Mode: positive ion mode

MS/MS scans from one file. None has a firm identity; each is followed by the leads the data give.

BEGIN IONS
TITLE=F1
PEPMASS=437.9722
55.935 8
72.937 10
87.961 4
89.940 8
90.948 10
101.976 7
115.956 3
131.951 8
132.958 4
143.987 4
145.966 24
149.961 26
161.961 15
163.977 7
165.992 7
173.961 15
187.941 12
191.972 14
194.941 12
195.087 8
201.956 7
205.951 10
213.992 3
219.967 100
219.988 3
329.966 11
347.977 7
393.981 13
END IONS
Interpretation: Likely inorganic or metal-containing ion.

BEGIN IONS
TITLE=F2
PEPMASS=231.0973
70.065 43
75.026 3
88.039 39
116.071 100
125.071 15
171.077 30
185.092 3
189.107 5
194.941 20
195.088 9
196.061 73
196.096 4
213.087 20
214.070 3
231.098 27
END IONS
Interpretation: [M+H]+ of C9H14N2O5; probably Aspartyl-proline, NC(CC(=O)O)C(=O)N1CCCC1C(=O)O or a near isomer. Class: Carboxylic acids and derivatives.
Structure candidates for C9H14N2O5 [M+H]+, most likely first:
- Aspartyl-proline, NC(CC(=O)O)C(=O)N1CCCC1C(=O)O 0.70
- other 0.30
Peak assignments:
- 231.098 C9H15N2O5+ (precursor)
- 213.087 C9H13N2O4+ (H2O lost)
- 196.061 C9H10NO4+ (H2O + NH3 lost)
- 171.077 C7H11N2O3+ (C2H4O2 lost)
- 125.071 C6H9N2O+
- 116.071 C5H10NO2+
- 88.039 C3H6NO2+
- 70.065 C4H8N+

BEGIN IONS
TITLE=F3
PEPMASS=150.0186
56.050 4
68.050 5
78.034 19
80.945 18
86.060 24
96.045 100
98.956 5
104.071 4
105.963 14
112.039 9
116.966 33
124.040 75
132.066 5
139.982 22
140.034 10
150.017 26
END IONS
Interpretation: The ion is C7H4NO3+. Much of the strong signal is not assigned to this ion.

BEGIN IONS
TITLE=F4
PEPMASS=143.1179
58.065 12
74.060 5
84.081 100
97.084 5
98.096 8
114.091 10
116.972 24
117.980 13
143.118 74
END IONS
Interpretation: Ion formula probably C7H15N2O+. This spectrum alone may not be enough to confirm it.
Peak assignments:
- 143.118 C7H15N2O+ (precursor)
- 114.091 C6H12NO+ (CH3N lost)
- 98.096 C6H12N+ (CH3NO lost)
- 84.081 C5H10N+ (C2H5NO lost)
- 74.060 C3H8NO+ (C4H7N lost)
- 58.065 C3H8N+ (C4H7NO lost)

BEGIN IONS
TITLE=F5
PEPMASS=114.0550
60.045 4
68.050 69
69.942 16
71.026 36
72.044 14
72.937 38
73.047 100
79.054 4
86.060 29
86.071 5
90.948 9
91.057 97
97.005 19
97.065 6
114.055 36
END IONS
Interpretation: Ion C5H8NO2+, likely [M+H]+ of C5H7NO2; structure open. Much of the strong signal is not assigned to this ion.

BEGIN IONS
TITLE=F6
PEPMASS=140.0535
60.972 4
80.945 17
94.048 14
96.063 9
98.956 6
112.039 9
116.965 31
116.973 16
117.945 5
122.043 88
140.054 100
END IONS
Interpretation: Losses from the precursor: H2O to 122.043, CO2 to 96.063, CH2O2 to 94.048. Formula: undetermined. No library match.

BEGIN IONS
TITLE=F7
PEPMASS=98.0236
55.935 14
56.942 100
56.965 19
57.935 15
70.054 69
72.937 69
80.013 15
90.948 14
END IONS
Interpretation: Losses from the precursor: H2O to 80.013. Low-mass fragments fit 80.013 C4H2NO+. Formula: undetermined. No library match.

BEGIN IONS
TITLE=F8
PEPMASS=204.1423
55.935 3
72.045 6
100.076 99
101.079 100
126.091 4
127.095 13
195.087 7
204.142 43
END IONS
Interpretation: Low-mass fragments fit 100.076 C5H10NO+, 72.045 C3H6NO+. Formula: undetermined. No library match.

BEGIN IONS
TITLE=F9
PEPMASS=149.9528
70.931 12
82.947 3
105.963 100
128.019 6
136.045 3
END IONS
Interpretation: Likely inorganic or metal-containing ion.

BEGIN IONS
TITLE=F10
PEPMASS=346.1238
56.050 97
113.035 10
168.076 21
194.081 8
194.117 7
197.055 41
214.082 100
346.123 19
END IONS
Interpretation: [M+H]+ of C13H19N3O8; best candidate, uncertain: 3-(3-amino-3-carboxypropyl)uridine, NC(CCn1c(=O)ccn(C2OC(CO)C(O)C2O)c1=O)C(=O)O.
Structure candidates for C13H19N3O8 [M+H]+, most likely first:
- 3-(3-amino-3-carboxypropyl)uridine, NC(CCn1c(=O)ccn(C2OC(CO)C(O)C2O)c1=O)C(=O)O 0.66
- other 0.34
Peak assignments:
- 346.123 C13H20N3O8+ (precursor)
- 214.082 C8H12N3O4+
- 197.055 C8H9N2O4+
- 194.117 C11H16NO2+
- 194.081 C10H12NO3+
- 168.076 C7H10N3O2+
- 113.035 C4H5N2O2+
- 56.050 C3H6N+

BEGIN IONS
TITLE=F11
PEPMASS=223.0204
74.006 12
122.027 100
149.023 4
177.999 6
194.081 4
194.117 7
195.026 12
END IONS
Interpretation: Ion C6H11N2O3S2+, likely [M+H]+ of C6H10N2O3S2; structure open. Class: Carboxylic acids and derivatives.
Structure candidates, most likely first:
- 3,8-diamino-1,5,6-oxadithionane-2,9-dione, NC1CSSCC(N)C(=O)OC1=O as [M+H]+ 0.19
- 7-amino-6-oxo-1,2,5-dithiazocane-4-carboxylic acid, NC1CSSCC(C(=O)O)NC1=O as [M+H]+ 0.18
- Cystine, NC(CSSCC(N)C(=O)O)C(=O)O as [M+H-H2O]+ 0.08
- other 0.55
Peak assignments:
- 195.026 C5H11N2O2S2+ (CO lost)
- 177.999 C5H8NO2S2+ (CH3NO lost)
- 122.027 C3H8NO2S+
- 74.006 C2H4NS+

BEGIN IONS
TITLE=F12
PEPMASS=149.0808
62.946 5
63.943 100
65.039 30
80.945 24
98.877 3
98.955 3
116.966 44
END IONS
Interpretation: Ion C6H13O4+, likely [M+H]+ of C6H12O4; structure open. Much of the strong signal is not assigned to this ion.

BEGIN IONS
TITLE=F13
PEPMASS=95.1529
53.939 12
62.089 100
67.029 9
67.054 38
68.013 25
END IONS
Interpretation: Formula: undetermined. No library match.

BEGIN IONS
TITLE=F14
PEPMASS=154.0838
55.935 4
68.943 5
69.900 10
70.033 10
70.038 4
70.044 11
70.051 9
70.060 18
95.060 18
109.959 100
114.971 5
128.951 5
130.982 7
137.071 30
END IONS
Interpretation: Low-mass fragments fit 95.060 C5H7N2+. Formula: undetermined. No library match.

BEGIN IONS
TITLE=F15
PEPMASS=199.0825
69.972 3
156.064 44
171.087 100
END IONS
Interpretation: Ion C7H11N4O3+, likely [M+H]+ of C7H10N4O3; structure open.
Peak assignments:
- 171.087 C6H11N4O2+ (CO lost)
- 156.064 C5H8N4O2+•
